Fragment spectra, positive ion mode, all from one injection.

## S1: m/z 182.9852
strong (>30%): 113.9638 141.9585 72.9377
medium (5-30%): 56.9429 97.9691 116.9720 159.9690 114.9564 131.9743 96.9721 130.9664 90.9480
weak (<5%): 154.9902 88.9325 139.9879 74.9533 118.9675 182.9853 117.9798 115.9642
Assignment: Likely inorganic or metal-containing ion. (p = 0.80). Retention time: 0.8 min.

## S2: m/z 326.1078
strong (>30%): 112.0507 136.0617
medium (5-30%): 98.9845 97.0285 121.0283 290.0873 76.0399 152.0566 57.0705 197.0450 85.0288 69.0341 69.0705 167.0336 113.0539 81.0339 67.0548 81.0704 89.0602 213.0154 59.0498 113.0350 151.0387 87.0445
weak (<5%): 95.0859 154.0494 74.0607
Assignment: The ion is C11H20NO10+. Retention time: 0.7 min.

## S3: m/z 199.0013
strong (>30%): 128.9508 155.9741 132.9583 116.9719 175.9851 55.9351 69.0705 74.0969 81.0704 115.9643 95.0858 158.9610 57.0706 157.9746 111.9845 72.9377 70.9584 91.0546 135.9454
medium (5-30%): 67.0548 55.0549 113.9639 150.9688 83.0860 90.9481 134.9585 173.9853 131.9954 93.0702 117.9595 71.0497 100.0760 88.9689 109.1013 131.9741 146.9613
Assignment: Likely inorganic or metal-containing ion. (p = 0.80). Retention time: 0.7 min.

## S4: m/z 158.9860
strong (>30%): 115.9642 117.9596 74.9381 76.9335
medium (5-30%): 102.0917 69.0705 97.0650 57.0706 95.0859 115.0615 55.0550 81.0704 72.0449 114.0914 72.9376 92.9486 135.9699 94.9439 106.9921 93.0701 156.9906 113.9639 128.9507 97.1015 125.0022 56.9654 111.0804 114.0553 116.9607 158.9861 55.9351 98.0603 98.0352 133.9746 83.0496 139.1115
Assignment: Likely inorganic or metal-containing ion. (p = 0.80). Retention time: 0.6 min.

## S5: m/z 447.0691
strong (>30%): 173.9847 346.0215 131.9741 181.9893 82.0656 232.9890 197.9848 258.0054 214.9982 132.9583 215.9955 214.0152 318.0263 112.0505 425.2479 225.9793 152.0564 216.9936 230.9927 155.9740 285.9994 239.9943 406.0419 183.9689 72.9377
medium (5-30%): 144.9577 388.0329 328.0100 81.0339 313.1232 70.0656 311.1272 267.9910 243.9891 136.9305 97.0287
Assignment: Losses from the precursor: C5H7NO3 to 318.0263. By mass alone: 112.0505 C4H6N3O+, 97.0287 C5H5O2+, 82.0656 C5H8N+, 81.0339 C5H5O+, 70.0656 C4H8N+. Often a marker: 70.0656 (proline immonium); isomers are possible. Retention time: 0.6 min.

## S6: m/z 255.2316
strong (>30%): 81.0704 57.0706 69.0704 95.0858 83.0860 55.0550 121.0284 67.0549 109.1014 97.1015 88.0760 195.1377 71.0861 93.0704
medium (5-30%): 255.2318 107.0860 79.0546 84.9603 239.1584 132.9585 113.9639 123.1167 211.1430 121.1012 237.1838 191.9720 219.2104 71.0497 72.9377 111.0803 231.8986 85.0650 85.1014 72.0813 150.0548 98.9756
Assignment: Losses from the precursor: 2 H2O to 219.2104. By mass alone: 123.1167 C9H15+, 111.0803 C7H11O+, 109.1014 C8H13+, 97.1015 C7H13+, 95.0858 C7H11+, 85.1014 C6H13+, 85.0650 C5H9O+, 83.0860 C6H11+, 81.0704 C6H9+, 71.0861 C5H11+, 71.0497 C4H7O+, 69.0704 C5H9+, 67.0549 C5H7+, 57.0706 C4H9+. Retention time: 0.7 min.

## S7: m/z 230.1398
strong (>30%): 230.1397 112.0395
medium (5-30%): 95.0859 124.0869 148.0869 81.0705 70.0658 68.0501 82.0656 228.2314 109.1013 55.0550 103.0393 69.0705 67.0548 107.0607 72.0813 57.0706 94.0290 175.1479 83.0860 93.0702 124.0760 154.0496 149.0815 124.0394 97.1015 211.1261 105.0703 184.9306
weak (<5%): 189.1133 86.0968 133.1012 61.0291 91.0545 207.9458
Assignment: Best ion formula, uncertain: C12H16N5+. A better scan would help confirm this. (p = 0.79). Retention time: 0.7 min.
Peak assignments: m/z 230.1397 C12H16N5+ (precursor); m/z 189.1133 C10H13N4+; m/z 149.0815 C7H9N4+; m/z 148.0869 C8H10N3+; m/z 124.0869 C6H10N3+; m/z 109.1013 C8H13+; m/z 107.0607 C6H7N2+; m/z 105.0703 C8H9+; m/z 97.1015 C7H13+; m/z 95.0859 C7H11+; m/z 93.0702 C7H9+; m/z 91.0545 C7H7+; m/z 86.0968 C5H12N+; m/z 83.0860 C6H11+; m/z 82.0656 C5H8N+; m/z 81.0705 C6H9+; m/z 72.0813 C4H10N+; m/z 70.0658 C4H8N+; m/z 69.0705 C5H9+; m/z 68.0501 C4H6N+; m/z 67.0548 C5H7+; m/z 57.0706 C4H9+; m/z 55.0550 C4H7+

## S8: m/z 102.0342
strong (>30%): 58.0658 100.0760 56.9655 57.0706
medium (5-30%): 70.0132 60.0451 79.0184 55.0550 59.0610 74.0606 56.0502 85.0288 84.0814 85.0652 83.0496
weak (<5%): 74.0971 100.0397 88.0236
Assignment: No annotation. Retention time: 0.7 min.

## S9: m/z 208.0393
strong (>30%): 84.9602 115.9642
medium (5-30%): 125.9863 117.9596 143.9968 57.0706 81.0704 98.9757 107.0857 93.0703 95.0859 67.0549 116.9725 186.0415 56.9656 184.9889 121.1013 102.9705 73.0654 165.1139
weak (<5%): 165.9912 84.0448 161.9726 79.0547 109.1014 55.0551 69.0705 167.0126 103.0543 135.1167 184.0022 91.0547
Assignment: By mass alone: 73.0654 C4H9O+, 67.0549 C5H7+, 57.0706 C4H9+. Retention time: 0.8 min.

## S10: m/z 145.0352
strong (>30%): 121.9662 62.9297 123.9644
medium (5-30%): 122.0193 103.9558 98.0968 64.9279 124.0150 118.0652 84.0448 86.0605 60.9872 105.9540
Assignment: No annotation. Retention time: 0.7 min.

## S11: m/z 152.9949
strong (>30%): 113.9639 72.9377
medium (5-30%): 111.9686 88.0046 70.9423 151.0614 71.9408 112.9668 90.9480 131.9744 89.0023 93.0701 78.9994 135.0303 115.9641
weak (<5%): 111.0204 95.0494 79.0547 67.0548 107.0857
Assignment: Likely inorganic or metal-containing ion. (p = 0.80). Retention time: 0.8 min.

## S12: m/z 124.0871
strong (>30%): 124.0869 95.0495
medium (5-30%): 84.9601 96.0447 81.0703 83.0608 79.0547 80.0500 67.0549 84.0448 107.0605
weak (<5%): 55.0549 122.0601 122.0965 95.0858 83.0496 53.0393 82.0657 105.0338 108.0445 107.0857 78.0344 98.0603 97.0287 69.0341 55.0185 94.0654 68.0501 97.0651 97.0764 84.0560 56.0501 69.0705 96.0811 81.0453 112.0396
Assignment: The ion is C6H10N3+. Retention time: 0.7 min.

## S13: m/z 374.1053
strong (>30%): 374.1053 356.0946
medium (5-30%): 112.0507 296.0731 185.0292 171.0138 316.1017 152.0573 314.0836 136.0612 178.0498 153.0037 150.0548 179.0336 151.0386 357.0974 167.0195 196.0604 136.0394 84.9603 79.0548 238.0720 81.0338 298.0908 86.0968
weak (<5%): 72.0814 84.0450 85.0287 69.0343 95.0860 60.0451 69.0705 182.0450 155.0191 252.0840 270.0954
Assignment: Best ion formula, uncertain: C13H21NNaO10+. (p = 0.72). Retention time: 0.7 min.
Structure candidates for C13H21NO10 [M+Na]+, most likely first: 7-O-Acetyl-N-acetylneuraminic acid, CC(=O)NC1C(O)CC(O)(C(=O)O)OC1C(OC(C)=O)C(O)CO: 0.15; N-Acetyl-9-O-acetylneuraminic acid, CC(=O)NC1C(O)CC(O)(C(=O)O)OC1C(O)C(O)COC(C)=O: 0.13; CC(=O)NC1C(O)CC(OC(C)=O)(C(=O)O)OC1C(O)C(O)CO: 0.11; CC(=O)NC1C(O)CC(O)(C(=O)O)OC1C(O)C(CO)OC(C)=O: 0.05; not listed: 0.56
Peak assignments: m/z 374.1053 C13H21NNaO10+ (precursor); m/z 356.0946 C13H19NNaO9+; m/z 316.1017 C11H19NNaO8+; m/z 298.0908 C11H17NNaO7+; m/z 270.0954 C10H17NNaO6+; m/z 252.0840 C10H15NNaO5+; m/z 238.0720 C11H12NO5+; m/z 196.0604 C9H10NO4+; m/z 185.0292 C4H9O8+; m/z 182.0450 C8H8NO4+; m/z 179.0336 C9H7O4+; m/z 178.0498 C9H8NO3+; m/z 171.0138 C3H7O8+; m/z 167.0195 C4H7O7+; m/z 155.0191 C3H7O7+; m/z 153.0037 C3H5O7+; m/z 151.0386 C8H7O3+; m/z 150.0548 C8H8NO2+; m/z 136.0612 C4H10NO4+; m/z 136.0394 C7H6NO2+; m/z 95.0860 C7H11+; m/z 86.0968 C5H12N+; m/z 85.0287 C4H5O2+; m/z 84.0450 C4H6NO+; m/z 81.0338 C5H5O+; m/z 79.0548 C6H7+; m/z 72.0814 C4H10N+; m/z 69.0705 C5H9+; m/z 69.0343 C4H5O+; m/z 60.0451 C2H6NO+

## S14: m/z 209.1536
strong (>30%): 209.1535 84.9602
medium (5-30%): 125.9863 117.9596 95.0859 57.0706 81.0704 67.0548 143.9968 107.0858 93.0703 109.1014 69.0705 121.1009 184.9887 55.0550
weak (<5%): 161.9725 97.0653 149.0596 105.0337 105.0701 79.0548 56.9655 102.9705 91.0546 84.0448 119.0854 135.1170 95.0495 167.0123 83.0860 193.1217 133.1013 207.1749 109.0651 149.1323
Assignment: The ion is C13H21O2+. Retention time: 0.8 min.

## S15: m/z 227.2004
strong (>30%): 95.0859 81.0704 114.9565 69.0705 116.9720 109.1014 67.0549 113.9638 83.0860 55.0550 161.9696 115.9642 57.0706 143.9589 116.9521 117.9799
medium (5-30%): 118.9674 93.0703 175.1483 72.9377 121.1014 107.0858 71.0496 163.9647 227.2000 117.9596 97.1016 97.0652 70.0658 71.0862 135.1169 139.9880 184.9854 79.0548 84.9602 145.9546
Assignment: By mass alone: 109.1014 C8H13+, 97.1016 C7H13+, 97.0652 C6H9O+, 95.0859 C7H11+, 83.0860 C6H11+, 81.0704 C6H9+, 71.0862 C5H11+, 71.0496 C4H7O+, 69.0705 C5H9+, 67.0549 C5H7+. Retention time: 0.8 min.

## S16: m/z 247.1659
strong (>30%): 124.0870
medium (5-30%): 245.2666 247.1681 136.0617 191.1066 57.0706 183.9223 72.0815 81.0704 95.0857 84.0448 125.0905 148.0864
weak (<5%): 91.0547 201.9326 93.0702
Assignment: Best ion formula, uncertain: C12H19N6+. (p = 0.86). Retention time: 0.7 min.
Peak assignments: m/z 247.1681 C12H19N6+ (precursor); m/z 148.0864 C8H10N3+; m/z 136.0617 C5H6N5+; m/z 124.0870 C6H10N3+; m/z 95.0857 C7H11+; m/z 93.0702 C7H9+; m/z 91.0547 C7H7+; m/z 81.0704 C6H9+; m/z 72.0815 C4H10N+; m/z 57.0706 C4H9+

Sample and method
MS platform: Q Exactive
Run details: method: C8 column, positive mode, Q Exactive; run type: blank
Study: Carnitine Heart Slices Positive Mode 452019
